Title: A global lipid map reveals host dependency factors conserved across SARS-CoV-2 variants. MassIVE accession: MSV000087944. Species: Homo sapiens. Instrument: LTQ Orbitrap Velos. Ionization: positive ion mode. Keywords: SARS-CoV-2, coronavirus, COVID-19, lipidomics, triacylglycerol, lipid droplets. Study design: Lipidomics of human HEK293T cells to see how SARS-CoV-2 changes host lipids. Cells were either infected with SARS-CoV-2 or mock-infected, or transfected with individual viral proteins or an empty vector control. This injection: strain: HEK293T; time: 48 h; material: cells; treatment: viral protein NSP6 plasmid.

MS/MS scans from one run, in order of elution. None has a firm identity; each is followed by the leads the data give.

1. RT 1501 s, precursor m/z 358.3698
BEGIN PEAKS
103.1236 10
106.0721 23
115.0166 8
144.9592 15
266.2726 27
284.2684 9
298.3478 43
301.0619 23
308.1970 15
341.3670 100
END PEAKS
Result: C22H48NO2+; most likely C22H47NO2 as [M+H]+. No structure assigned. (p = 0.74).
Annotated peaks: 298.3478 C20H44N+ loss of C2H4O2
Structure candidates, most likely first: Butyl stearate, CCCCCCCCCCCCCCCCCC(=O)OCCCC as [M+NH4]+ 0.14; 1-[ethyl(octadecyl)amino]ethane-1,1-diol, CCCCCCCCCCCCCCCCCCN(CC)C(C)(O)O as [M+H]+ 0.03; behenic-acid, CCCCCCCCCCCCCCCCCCCCCC(=O)O as [M+NH4]+ 0.03; not listed 0.80

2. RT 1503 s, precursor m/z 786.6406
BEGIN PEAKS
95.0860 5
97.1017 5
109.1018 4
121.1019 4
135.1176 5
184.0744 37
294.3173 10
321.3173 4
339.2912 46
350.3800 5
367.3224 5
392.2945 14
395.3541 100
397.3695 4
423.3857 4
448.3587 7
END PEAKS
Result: Tentatively the lipid PE O-40:2 (C45H88NO7P, [M+H]+). (p = 0.62).
Annotated peaks: 448.3587 C24H51NO4P+; 423.3857 C27H51O3+; 395.3541 C25H47O3+; 392.2945 C20H43NO4P+; 367.3224 C23H43O3+; 350.3800 C24H48N+; 339.2912 C21H39O3+; 294.3173 C20H40N+; 184.0744 C5H15NO4P+; 135.1176 C10H15+; 97.1017 C7H13+; 95.0860 C7H11+

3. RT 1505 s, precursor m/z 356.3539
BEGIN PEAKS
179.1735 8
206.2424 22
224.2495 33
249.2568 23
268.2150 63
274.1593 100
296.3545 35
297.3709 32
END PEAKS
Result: Ion formula C22H46NO2+; adduct and structure open. Some main peaks are unassigned, so the spectrum may be mixed.

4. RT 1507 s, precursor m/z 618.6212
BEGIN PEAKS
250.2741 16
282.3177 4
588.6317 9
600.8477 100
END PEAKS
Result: Likely inorganic or metal-containing ion. A better scan would help confirm this. (p = 0.78)

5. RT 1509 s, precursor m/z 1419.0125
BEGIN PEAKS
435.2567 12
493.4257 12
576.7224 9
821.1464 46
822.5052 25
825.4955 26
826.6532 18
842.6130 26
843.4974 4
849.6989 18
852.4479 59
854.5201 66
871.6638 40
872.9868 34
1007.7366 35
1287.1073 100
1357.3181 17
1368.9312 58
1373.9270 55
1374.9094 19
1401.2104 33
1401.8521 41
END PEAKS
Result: Ion formula probably C77H146NO17P2+. Some main peaks are unassigned, so the spectrum may be mixed.

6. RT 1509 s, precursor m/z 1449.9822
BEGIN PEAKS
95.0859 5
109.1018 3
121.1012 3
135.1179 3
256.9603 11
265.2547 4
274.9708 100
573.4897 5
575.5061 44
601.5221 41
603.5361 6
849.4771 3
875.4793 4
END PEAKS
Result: Ion formula probably C79H144NaO17P2+. (p = 0.64).
Annotated peaks: 274.9708 C3H10NaO9P2+; 265.2547 C18H33O+; 256.9603 C3H8NaO8P2+; 95.0859 C7H11+

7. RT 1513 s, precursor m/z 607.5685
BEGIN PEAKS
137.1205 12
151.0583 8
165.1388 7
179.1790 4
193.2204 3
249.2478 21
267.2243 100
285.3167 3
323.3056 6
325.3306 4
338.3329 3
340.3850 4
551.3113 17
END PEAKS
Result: Ion formula C39H75O4+; adduct and structure open. A better scan would help confirm this. Some main peaks are unassigned, so the spectrum may be mixed.

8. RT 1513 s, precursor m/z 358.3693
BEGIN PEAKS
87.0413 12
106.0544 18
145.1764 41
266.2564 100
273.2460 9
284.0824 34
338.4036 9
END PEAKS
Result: Ion formula probably C22H48NO2+. Some main peaks are unassigned, so the spectrum may be mixed.

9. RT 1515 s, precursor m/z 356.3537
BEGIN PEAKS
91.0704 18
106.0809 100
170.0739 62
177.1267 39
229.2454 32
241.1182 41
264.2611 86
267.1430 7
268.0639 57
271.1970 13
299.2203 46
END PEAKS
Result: Ion formula probably C22H46NO2+. Some main peaks are unassigned, so the spectrum may be mixed.

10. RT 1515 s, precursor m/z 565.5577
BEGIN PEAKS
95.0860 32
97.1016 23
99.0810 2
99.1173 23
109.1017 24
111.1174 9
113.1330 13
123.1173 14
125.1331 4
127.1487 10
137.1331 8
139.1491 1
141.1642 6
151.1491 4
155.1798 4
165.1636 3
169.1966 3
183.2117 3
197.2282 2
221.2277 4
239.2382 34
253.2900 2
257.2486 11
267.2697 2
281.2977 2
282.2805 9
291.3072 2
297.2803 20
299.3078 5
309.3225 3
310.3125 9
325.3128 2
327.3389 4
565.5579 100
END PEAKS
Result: Candidate ion formulas, none certain: C37H73O3+ 0.85. If right, neutral C37H72O3, [M+H]+. Assuming C37H73O3+: assigned ions: 325.3128 C21H41O2+, 297.2803 C19H37O2+, 291.3072 C21H39+, 267.2697 C18H35O+, 257.2486 C16H33O2+, 253.2900 C18H37+, 239.2382 C16H31O+, 221.2277 C16H29+, 197.2282 C14H29+, 183.2117 C13H27+, 169.1966 C12H25+, 155.1798 C11H23+, 151.1491 C11H19+, 141.1642 C10H21+, 137.1331 C10H17+, 127.1487 C9H19+, 125.1331 C9H17+, 123.1173 C9H15+, 113.1330 C8H17+, 111.1174 C8H15+, 109.1017 C8H13+, 99.1173 C7H15+, 99.0810 C6H11O+, 97.1016 C7H13+, 95.0860 C7H11+.

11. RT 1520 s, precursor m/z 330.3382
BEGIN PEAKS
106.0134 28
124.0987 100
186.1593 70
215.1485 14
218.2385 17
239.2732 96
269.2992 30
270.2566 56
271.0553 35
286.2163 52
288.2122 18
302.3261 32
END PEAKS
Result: Ion formula probably C20H44NO2+. Some main peaks are unassigned, so the spectrum may be mixed.

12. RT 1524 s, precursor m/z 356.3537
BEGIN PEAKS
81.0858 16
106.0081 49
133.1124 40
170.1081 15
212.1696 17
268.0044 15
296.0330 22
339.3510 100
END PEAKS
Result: Ion formula C22H46NO2+; adduct and structure open. Some main peaks are unassigned, so the spectrum may be mixed.

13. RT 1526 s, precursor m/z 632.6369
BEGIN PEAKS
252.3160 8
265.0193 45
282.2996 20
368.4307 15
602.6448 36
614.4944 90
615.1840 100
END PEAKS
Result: Ion formula C42H82NO2+; adduct and structure open. A better scan would help confirm this. Some main peaks are unassigned, so the spectrum may be mixed.

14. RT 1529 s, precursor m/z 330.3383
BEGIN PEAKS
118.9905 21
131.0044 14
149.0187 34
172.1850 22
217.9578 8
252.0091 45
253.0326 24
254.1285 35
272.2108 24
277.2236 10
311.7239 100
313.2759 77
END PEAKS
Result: Ion formula probably C20H44NO2+. Some main peaks are unassigned, so the spectrum may be mixed.

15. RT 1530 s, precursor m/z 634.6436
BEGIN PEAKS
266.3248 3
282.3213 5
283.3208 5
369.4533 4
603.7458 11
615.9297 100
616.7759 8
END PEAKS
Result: Ion formula probably C42H82NO2+. The selected precursor is its M+2 isotope peak.

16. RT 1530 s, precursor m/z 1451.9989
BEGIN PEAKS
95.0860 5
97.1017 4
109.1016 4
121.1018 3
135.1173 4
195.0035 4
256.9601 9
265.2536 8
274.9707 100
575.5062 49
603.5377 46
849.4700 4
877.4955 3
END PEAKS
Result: C79H146NaO17P2+; most likely C79H146O17P2 as [M+Na]+. No structure assigned. Class: Glycerophospholipids. (p = 0.79).
Annotated peaks: 274.9707 C3H10NaO9P2+; 265.2536 C18H33O+; 256.9601 C3H8NaO8P2+; 95.0860 C7H11+
